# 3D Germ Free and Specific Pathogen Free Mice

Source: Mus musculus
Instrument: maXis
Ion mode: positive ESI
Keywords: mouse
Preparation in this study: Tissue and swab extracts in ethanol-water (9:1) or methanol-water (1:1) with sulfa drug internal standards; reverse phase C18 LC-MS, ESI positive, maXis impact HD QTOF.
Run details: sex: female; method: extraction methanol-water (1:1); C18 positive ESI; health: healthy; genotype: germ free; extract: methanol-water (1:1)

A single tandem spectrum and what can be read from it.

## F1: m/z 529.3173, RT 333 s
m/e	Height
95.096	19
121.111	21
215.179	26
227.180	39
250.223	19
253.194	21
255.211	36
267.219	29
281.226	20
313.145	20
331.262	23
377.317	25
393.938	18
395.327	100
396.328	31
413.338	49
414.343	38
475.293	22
Assigned ions: 331.262 C22H35O2+, 255.211 C19H27+, 227.180 C17H23+, 215.179 C16H23+. Composition C28H49O7S+; not identified further. Some main peaks are unassigned, so the spectrum may be mixed.
